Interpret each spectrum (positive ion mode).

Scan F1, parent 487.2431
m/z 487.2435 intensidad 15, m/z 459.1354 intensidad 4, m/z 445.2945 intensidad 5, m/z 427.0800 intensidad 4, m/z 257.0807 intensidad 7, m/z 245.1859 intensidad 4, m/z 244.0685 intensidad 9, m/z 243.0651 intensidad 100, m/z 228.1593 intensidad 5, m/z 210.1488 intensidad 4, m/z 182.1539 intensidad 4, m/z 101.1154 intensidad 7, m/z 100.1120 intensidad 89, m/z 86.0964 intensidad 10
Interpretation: Best ion formula, uncertain: C26H35N2O7+. tR 4.9 min.
Fragment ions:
487.2435 C26H35N2O7+ (precursor)
257.0807 C15H13O4+
243.0651 C14H11O4+
228.1593 C12H22NO3+
100.1120 C6H14N+
86.0964 C5H12N+

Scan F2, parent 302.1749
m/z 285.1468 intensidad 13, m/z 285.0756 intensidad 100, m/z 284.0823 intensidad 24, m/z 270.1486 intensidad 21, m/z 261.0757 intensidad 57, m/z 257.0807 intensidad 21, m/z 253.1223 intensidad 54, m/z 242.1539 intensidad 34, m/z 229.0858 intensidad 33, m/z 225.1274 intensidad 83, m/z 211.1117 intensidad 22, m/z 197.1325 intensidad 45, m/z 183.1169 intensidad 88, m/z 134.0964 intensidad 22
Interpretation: Best ion formula, uncertain: C18H24NO3+. tR 4.9 min.
Fragment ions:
270.1486 C17H20NO2+ (loss of CH4O)
253.1223 C17H17O2+ (loss of CH7NO)
242.1539 C16H20NO+ (loss of C2H4O2)
229.0858 C14H13O3+ (loss of C4H11N)
225.1274 C16H17O+ (loss of C2H7NO2)
211.1117 C15H15O+ (loss of C3H9NO2)
197.1325 C15H17+ (loss of C3H7NO3)
183.1169 C14H15+ (loss of C4H9NO3)
134.0964 C9H12N+ (loss of C9H12O3)

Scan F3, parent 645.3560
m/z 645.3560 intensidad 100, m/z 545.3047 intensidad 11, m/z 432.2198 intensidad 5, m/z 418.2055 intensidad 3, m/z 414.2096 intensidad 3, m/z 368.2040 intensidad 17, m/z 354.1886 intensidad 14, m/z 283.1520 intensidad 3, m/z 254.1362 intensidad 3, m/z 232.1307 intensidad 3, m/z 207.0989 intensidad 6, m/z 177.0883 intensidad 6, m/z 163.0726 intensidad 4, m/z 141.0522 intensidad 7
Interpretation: Not annotated. tR 4.9 min.

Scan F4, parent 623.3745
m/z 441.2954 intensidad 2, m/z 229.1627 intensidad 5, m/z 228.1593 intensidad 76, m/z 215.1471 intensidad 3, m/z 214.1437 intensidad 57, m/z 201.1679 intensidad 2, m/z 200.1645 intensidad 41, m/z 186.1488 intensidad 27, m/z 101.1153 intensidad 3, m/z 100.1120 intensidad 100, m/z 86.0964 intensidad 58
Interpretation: By mass alone: 100.1120 C6H14N+, 86.0964 C5H12N+. Candidate ion formulas, none certain: C29H55N2O12+ (score 0.37, explains 84%). tR 4.9 min.

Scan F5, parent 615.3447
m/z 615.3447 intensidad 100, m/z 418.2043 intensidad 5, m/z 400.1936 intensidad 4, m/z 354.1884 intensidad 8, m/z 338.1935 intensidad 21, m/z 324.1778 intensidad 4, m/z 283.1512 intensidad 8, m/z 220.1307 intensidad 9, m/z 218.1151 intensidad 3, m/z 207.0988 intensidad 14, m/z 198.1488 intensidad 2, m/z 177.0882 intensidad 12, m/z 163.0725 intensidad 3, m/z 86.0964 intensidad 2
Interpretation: By mass alone: 86.0964 C5H12N+. tR 4.9 min.

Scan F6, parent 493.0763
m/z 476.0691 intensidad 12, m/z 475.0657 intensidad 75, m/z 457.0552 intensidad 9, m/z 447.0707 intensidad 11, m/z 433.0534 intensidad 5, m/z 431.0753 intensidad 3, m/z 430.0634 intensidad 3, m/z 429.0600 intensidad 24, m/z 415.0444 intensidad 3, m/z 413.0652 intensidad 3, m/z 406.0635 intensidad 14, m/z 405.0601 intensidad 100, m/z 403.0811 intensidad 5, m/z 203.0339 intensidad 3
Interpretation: Best ion formula, uncertain: C25H17O11+. tR 5.0 min.
Fragment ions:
475.0657 C25H15O10+ (loss of H2O)
457.0552 C25H13O9+ (loss of 2 H2O)
447.0707 C24H15O9+ (loss of CH2O2)
429.0600 C24H13O8+ (loss of CH2O2 + H2O)
405.0601 C22H13O8+ (loss of C3H4O3)
403.0811 C23H15O7+ (loss of C2H2O4)

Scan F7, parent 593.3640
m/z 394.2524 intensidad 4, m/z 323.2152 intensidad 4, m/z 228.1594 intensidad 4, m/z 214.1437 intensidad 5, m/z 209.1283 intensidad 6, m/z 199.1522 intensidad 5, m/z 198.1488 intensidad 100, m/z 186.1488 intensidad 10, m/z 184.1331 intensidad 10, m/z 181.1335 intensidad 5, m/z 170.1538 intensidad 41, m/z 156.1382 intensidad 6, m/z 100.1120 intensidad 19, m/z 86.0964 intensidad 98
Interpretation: By mass alone: 170.1538 C10H20NO+, 156.1382 C9H18NO+, 100.1120 C6H14N+, 86.0964 C5H12N+. tR 5.0 min.

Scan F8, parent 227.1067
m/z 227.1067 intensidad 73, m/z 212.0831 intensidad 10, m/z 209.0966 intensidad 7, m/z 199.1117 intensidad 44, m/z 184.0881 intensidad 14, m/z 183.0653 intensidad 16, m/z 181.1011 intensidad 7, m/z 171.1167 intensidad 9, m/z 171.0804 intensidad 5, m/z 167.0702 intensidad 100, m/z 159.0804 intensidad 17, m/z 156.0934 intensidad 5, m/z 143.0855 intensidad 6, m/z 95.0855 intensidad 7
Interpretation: The ion is C15H15O2+. tR 5.0 min.

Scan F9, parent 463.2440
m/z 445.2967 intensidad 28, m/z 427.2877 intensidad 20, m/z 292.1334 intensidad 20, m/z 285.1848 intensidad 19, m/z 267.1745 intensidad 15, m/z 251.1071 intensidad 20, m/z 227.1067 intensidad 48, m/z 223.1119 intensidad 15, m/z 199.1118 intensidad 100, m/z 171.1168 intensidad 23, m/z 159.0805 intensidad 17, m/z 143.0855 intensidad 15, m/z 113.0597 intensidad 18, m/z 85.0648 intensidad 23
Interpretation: By mass alone: 171.1168 C13H15+, 143.0855 C11H11+, 113.0597 C6H9O2+, 85.0648 C5H9O+. tR 5.0 min.

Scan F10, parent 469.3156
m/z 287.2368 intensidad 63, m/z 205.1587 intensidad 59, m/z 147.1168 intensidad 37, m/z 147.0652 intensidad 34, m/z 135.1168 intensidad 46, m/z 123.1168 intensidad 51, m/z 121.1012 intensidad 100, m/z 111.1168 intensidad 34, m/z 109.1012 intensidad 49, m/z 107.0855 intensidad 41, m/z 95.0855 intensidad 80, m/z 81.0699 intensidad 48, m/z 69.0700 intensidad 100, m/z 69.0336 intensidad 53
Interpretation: Best ion formula, uncertain: C26H45O7+. tR 5.0 min.
Fragment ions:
287.2368 C20H31O+ (loss of C6H14O6)
205.1587 C14H21O+
147.1168 C11H15+
147.0652 C6H11O4+
135.1168 C10H15+
123.1168 C9H15+
121.1012 C9H13+
111.1168 C8H15+
109.1012 C8H13+
107.0855 C8H11+
95.0855 C7H11+
81.0699 C6H9+
69.0700 C5H9+
69.0336 C4H5O+

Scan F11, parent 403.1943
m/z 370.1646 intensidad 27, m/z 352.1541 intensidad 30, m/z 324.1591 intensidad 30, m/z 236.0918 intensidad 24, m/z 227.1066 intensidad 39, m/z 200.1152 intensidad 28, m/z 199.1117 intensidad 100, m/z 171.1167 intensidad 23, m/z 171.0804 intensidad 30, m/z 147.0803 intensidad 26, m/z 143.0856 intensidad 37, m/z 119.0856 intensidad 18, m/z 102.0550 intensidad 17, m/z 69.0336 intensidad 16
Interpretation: Reads as calcium adduct ion (CaC17H35N2O4S+). tR 5.0 min.

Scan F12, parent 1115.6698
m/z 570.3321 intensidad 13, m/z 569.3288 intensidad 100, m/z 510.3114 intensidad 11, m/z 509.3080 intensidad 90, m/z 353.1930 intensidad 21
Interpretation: The ion is C56H100NaO20+. This ion alone may not settle the call. tR 5.0 min.

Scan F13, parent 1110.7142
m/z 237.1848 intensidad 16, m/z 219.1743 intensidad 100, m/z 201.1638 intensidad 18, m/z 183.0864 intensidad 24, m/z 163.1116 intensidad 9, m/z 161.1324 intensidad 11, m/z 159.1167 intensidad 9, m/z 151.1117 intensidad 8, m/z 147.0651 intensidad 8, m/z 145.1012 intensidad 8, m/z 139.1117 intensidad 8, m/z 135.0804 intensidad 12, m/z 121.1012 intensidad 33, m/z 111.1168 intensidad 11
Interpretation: Ion C56H104NO20+, likely [2M+NH4]+ of C28H50O10; structure open. This ion alone may not settle the call. tR 5.0 min.
Fragment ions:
237.1848 C15H25O2+
219.1743 C15H23O+
201.1638 C15H21+
183.0864 C6H15O6+
163.1116 C11H15O+
161.1324 C12H17+
159.1167 C12H15+
151.1117 C10H15O+
147.0651 C6H11O4+
145.1012 C11H13+
139.1117 C9H15O+
135.0804 C9H11O+
121.1012 C9H13+
111.1168 C8H15+

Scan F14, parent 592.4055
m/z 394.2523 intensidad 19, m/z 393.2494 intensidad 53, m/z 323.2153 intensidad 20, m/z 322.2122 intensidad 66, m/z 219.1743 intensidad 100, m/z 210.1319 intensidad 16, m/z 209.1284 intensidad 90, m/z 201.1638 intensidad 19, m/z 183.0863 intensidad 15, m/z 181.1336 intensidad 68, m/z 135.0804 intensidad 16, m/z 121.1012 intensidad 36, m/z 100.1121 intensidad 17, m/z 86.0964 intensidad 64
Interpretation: By mass alone: 135.0804 C9H11O+, 121.1012 C9H13+, 100.1121 C6H14N+, 86.0964 C5H12N+. tR 5.0 min.

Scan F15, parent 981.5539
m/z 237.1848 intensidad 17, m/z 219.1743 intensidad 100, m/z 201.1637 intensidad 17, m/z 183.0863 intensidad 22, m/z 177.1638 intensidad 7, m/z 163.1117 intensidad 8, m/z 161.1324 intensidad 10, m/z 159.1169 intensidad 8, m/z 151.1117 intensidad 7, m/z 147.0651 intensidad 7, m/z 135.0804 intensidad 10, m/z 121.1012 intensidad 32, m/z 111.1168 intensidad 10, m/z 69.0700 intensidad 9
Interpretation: By mass alone: 163.1117 C11H15O+, 161.1324 C12H17+, 159.1169 C12H15+, 151.1117 C10H15O+, 135.0804 C9H11O+, 121.1012 C9H13+, 111.1168 C8H15+, 69.0700 C5H9+. tR 5.0 min.

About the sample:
Sample origin: Alternaria
Mass spectrometer: Q Exactive
Preparation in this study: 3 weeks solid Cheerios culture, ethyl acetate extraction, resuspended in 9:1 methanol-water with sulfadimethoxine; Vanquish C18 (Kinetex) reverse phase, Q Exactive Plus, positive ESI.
Extract: ethyl acetate
Time: 3 weeks
Material: fungal culture extract
Method: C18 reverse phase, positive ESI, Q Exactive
Title: Chemical and Genetic Fungal Diversity
Keywords: LCMS, ALTERNARIA
